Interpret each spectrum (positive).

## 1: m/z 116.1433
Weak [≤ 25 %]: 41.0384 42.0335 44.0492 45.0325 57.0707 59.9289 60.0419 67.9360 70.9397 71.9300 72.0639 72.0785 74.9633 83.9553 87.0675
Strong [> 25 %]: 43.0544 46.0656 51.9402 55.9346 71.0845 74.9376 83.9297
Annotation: Likely formula C7H17N ([M+H]+, ion C7H18N+). Much of the strong signal is not assigned to this ion.

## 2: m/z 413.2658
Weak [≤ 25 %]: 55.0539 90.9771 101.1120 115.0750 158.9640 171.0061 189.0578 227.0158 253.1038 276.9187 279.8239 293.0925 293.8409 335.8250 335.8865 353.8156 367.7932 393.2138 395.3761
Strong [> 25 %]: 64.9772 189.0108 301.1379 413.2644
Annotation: Ion formula C24H38NaO4+; adduct and structure open. Much of the strong signal is not assigned to this ion.

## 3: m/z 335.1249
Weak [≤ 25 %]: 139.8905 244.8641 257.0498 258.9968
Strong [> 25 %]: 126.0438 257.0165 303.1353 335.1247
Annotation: Likely formula C19H20O4 ([M+Na]+, ion C19H20NaO4+).

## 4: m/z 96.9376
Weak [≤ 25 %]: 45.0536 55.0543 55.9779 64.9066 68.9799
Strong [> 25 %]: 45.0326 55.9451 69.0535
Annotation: No formula scored well. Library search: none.

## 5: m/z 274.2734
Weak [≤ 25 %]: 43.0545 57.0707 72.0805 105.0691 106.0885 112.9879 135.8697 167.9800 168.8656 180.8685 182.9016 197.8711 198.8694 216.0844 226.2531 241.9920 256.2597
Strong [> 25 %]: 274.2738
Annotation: Likely formula C16H35NO2 ([M+H]+, ion C16H36NO2+).

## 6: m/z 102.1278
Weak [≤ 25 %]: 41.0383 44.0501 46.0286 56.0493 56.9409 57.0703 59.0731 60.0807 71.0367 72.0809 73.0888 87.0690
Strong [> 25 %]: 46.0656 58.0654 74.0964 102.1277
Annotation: Likely Triethylamine, CCN(CC)CC (C6H15N, [M+H]+). Class: Organonitrogen compounds.
Annotated peaks: m/z 102.1277 precursor; m/z 74.0964 C4H12N+ loss of C2H4; m/z 72.0809 C4H10N+ loss of C2H6; m/z 58.0654 C3H8N+ loss of C3H8; m/z 57.0703 C4H9+ loss of C2H7N; m/z 46.0656 C2H8N+ loss of C4H8; m/z 44.0501 C2H6N+ loss of C4H10
Candidates for C6H15N [M+H]+, with the chance of each: Triethylamine, CCN(CC)CC (0.80); not listed (0.20)

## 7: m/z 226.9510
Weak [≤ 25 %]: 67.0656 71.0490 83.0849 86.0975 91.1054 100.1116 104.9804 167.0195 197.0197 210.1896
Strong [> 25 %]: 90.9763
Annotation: No formula scored well. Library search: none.

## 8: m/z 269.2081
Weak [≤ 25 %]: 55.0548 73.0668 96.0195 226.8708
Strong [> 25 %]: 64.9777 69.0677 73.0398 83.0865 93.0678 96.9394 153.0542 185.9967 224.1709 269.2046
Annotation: Fragments with one fitting formula: 55.0548 C4H7+. No formula scored well. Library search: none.

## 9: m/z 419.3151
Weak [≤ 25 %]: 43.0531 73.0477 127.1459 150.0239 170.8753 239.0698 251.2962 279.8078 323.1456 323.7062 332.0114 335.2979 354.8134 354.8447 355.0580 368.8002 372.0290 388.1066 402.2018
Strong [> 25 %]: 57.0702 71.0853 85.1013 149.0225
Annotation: Tentative composition C26H43O4+. The call may need more than this one scan.
Annotated peaks: m/z 149.0225 C8H5O3+; m/z 85.1013 C6H13+; m/z 71.0853 C5H11+; m/z 57.0702 C4H9+

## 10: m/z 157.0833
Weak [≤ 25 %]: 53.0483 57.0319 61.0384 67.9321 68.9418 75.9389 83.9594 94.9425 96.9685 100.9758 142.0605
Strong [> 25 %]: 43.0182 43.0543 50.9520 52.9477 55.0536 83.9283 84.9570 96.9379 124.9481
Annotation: Fragments with one fitting formula: 142.0605 C5H8N3O2+, 55.0536 C4H7+, 43.0543 C3H7+. No formula scored well. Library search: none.

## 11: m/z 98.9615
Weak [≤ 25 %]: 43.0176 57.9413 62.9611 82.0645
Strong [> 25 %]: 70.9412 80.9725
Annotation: Reads as inorganic or metal-containing ion.

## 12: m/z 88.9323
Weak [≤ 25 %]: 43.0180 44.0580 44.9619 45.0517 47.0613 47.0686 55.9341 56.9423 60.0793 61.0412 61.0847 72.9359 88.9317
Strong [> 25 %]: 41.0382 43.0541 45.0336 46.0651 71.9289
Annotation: Likely iron adduct ion: FeHO2+.

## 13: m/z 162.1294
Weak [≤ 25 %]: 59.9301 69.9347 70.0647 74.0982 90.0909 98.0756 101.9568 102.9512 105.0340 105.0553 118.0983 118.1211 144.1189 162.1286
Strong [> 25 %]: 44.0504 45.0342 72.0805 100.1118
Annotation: Fragments with one fitting formula: 100.1118 C6H14N+, 72.0805 C4H10N+. No formula scored well. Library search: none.

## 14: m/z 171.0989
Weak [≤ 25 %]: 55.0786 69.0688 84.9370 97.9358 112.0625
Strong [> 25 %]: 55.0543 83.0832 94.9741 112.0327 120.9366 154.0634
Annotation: Fragments with one fitting formula: 69.0688 C5H9+. No formula scored well. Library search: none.

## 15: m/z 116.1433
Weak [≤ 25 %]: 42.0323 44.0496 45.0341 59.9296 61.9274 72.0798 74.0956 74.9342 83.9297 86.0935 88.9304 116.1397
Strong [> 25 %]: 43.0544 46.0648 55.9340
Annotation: Likely formula C7H17N ([M+H]+, ion C7H18N+). Class: Organonitrogen compounds.
Annotated peaks: m/z 74.0956 C4H12N+ loss of C3H6; m/z 72.0798 C4H10N+ loss of C3H8; m/z 46.0648 C2H8N+ loss of C5H10; m/z 44.0496 C2H6N+ loss of C5H12; m/z 43.0544 C3H7+ loss of C4H11N
Candidates for C7H17N [M+H]+, with the chance of each: N,N-dimethylpentan-1-amine, CCCCCN(C)C (0.10); not listed (0.90)

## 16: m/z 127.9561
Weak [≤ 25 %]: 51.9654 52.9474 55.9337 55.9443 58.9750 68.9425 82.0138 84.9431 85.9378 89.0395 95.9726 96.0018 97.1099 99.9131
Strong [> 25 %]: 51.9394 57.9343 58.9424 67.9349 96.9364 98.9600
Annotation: Reads as inorganic or metal-containing ion.

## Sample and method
Species: Homo sapiens
Acquired on: 6545 Q-TOF LC/MS
Study: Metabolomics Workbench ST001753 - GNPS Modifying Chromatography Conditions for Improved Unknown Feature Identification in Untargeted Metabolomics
Keywords: GNPS
